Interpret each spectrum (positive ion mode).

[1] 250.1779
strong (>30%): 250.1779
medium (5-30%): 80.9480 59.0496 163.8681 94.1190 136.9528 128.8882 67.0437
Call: Composition C13H25NNaO2+; not identified further. This ion alone may not settle the call. Elutes at 4.4 min.

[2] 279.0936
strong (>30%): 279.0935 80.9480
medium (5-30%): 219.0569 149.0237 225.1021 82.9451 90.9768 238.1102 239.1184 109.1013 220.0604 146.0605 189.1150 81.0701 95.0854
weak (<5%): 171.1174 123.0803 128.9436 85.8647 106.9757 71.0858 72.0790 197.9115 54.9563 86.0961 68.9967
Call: Tentative composition C18H16OP+. This scan alone may not settle the call. Much of the strong signal is not assigned to this ion. Elutes at 4.4 min.

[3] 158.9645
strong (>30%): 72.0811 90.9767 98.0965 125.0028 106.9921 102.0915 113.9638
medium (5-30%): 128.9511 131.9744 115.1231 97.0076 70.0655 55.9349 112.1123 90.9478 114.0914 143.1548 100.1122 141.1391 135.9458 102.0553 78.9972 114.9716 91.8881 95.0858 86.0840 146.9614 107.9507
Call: Unknown. Elutes at 4.4 min.

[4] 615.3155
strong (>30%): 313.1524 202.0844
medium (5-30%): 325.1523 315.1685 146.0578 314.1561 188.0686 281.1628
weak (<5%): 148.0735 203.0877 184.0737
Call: [M+Na]+ of C33H44N4O6, probably Urobilinogen, CCC1=C(C)C(Cc2[nH]c(Cc3[nH]c(CC4NC(=O)C(C)=C4CC)c(C)c3CCC(=O)O)c(CCC(=O)O)c2C)NC1=O. Confidence 0.72. Elutes at 4.4 min.
Possible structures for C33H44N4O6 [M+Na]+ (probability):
  Urobilinogen, CCC1=C(C)C(Cc2[nH]c(Cc3[nH]c(CC4NC(=O)C(C)=C4CC)c(C)c3CCC(=O)O)c(CCC(=O)O)c2C)NC1=O (0.72)
  CCC1=C(C)C(Cc2[nH]c(Cc3[nH]c(CC4NC(=O)C(CC)=C4C)c(C)c3CCC(=O)O)c(CCC(=O)O)c2C)NC1=O (0.08)
  other (0.20)
Peak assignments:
  146.0578 C7H9NNaO+
  148.0735 C7H11NNaO+
  184.0737 C10H11NNaO+
  188.0686 C9H11NNaO2+
  202.0844 C10H13NNaO2+
  281.1628 C16H22N2NaO+
  313.1524 C16H22N2NaO3+
  315.1685 C16H24N2NaO3+

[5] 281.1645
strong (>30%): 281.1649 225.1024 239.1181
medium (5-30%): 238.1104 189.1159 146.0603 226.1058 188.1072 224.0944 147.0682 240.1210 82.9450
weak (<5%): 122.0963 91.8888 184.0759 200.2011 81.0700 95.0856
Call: Tentative composition C18H21N2O+. Confidence 0.73. Elutes at 4.4 min.
Peak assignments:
  81.0700 C6H9+
  95.0856 C7H11+
  122.0963 C8H12N+
  146.0603 C9H8NO+
  147.0682 C9H9NO+•
  184.0759 C12H10NO+ (loss of C6H11N)
  188.1072 C12H14NO+ (loss of C6H7N)
  189.1159 C12H15NO+•
  224.0944 C14H12N2O+•
  225.1024 C14H13N2O+ (loss of C4H8)
  238.1104 C15H14N2O+•
  239.1181 C15H15N2O+ (loss of C3H6)
  281.1649 C18H21N2O+ precursor

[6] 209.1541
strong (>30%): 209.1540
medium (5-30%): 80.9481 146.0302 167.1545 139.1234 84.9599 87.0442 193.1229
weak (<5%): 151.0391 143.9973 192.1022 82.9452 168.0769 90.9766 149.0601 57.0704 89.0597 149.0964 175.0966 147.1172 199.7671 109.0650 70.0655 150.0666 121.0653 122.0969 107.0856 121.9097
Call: Small ions: 167.1545 C10H19N2+, 149.0964 C10H13O+, 147.1172 C11H15+, 139.1234 C8H15N2+, 121.0653 C8H9O+, 109.0650 C7H9O+, 107.0856 C8H11+, 89.0597 C4H9O2+, 87.0442 C4H7O2+, 57.0704 C4H9+. Often a marker: 89.0597 (polyethylene glycol unit); isomers are possible. Elutes at 4.5 min.

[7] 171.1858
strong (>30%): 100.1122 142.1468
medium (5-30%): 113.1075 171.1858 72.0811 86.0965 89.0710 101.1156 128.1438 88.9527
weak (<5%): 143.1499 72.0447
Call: Likely formula C10H22N2 ([M+H]+, ion C10H23N2+). Confidence 0.89. Elutes at 4.5 min.
Possible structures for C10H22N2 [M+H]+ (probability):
  N,N,N',N'-tetraethylethene-1,2-diamine, CCN(C=CN(CC)CC)CC (0.17)
  other (0.83)
Peak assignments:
  72.0811 C4H10N+ (loss of C6H13N)
  86.0965 C5H12N+ (loss of C5H11N)
  100.1122 C6H14N+ (loss of C4H9N)
  113.1075 C6H13N2+ (loss of C4H10)
  128.1438 C8H18N+ (loss of C2H5N)
  171.1858 C10H23N2+ precursor

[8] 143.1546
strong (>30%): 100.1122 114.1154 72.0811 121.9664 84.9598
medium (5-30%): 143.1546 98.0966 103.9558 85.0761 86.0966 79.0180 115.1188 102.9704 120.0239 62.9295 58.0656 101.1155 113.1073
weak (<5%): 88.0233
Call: Tentative composition C8H19N2+. Confidence 0.75. Elutes at 4.5 min.
Peak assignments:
  58.0656 C3H8N+ (loss of C5H11N)
  72.0811 C4H10N+ (loss of C4H9N)
  85.0761 C4H9N2+ (loss of C4H10)
  86.0966 C5H12N+ (loss of C3H7N)
  98.0966 C6H12N+ (loss of C2H7N)
  100.1122 C6H14N+ (loss of C2H5N)
  113.1073 C6H13N2+ (loss of C2H6)
  143.1546 C8H19N2+ precursor

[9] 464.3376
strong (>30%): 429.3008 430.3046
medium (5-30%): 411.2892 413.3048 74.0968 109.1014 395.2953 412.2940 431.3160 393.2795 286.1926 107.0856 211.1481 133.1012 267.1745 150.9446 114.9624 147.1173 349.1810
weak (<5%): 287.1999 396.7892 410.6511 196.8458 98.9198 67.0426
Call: Tentative composition C27H46NO5+. Confidence 0.60. Elutes at 4.5 min.
Peak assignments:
  74.0968 C4H12N+
  107.0856 C8H11+
  109.1014 C8H13+
  133.1012 C10H13+
  147.1173 C11H15+
  211.1481 C16H19+
  393.2795 C27H37O2+ (loss of H9NO3)
  411.2892 C27H39O3+ (loss of 2 H2O + NH3)
  429.3008 C27H41O4+ (loss of H2O + NH3)

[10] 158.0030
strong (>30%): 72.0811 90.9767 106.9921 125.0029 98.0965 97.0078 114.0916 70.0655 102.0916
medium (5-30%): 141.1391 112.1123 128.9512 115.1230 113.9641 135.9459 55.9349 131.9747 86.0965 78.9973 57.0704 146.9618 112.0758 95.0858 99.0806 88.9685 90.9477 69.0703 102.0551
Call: No confident match or formula. Elutes at 4.5 min.

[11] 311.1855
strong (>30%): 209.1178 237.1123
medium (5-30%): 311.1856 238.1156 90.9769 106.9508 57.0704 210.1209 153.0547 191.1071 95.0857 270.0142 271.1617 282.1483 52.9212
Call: Likely formula C17H26O5 ([M+H]+, ion C17H27O5+). Confidence 0.78. Elutes at 4.5 min.
Peak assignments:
  57.0704 C4H9+
  95.0857 C7H11+
  153.0547 C8H9O3+
  191.1071 C12H15O2+
  209.1178 C12H17O3+
  237.1123 C13H17O4+ (loss of C4H10O)
  311.1856 C17H27O5+ precursor

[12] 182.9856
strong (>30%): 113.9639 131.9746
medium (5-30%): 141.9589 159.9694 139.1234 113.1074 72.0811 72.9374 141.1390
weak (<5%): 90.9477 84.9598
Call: Likely inorganic or metal-containing ion. Confidence 0.80. Elutes at 4.5 min.

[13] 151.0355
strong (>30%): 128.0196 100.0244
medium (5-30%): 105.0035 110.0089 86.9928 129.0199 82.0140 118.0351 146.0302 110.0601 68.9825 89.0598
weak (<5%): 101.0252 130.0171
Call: Reads as magnesium adduct ion (MgC5H7N2O2+). Confidence 0.79. Elutes at 4.6 min.

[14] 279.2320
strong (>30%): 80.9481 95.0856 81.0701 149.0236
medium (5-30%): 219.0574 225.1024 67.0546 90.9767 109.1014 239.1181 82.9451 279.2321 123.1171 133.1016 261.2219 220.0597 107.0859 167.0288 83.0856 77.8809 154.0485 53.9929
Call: Composition C18H31O2+; not identified further. Elutes at 4.6 min.

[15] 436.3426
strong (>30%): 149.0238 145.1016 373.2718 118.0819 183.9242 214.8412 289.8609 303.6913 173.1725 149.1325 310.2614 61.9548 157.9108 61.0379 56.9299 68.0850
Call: Composition C26H46NO4+; not identified further. Elutes at 4.6 min.

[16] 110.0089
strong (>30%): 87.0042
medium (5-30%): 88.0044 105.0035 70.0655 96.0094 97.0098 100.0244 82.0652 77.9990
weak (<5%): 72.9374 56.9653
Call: Reads as magnesium adduct ion (MgC3H4NO2+). Confidence 0.94. Elutes at 4.7 min.

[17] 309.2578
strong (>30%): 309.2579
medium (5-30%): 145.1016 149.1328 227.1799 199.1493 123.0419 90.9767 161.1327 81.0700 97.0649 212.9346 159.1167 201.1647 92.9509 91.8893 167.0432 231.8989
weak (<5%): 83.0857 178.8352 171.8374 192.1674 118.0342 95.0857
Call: Tentative composition C23H33+. The call may need more than this one scan. Confidence 0.62. Elutes at 4.7 min.
Peak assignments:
  81.0700 C6H9+
  83.0857 C6H11+
  95.0857 C7H11+
  145.1016 C11H13+
  149.1328 C11H17+
  159.1167 C12H15+
  161.1327 C12H17+
  199.1493 C15H19+
  201.1647 C15H21+
  227.1799 C17H23+ (loss of C6H10)
  309.2579 C23H33+ precursor

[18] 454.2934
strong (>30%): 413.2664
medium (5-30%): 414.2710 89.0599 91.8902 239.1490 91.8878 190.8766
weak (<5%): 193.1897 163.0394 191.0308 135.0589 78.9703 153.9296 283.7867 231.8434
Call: Tentative composition C26H41NNaO4+. This ion alone may not settle the call. Confidence 0.54. Elutes at 4.7 min.
Peak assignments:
  163.0394 C9H7O3+
  413.2664 C24H38NaO4+ (loss of C2H3N)

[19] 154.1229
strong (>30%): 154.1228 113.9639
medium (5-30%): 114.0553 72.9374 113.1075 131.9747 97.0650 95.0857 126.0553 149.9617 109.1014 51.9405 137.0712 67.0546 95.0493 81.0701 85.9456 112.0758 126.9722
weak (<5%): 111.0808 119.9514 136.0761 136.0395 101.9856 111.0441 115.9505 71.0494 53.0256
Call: Composition C9H16NO+; not identified further. This scan alone may not settle the call. Elutes at 4.7 min.

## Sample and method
Organism or sample type: Homo sapiens
Mass spectrometer: Q Exactive
Preparation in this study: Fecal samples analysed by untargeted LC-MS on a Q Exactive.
Material: feces
Clinical group: inflammatory bowel disease
Dataset: IBD Stool Samples Metabolomics
MassIVE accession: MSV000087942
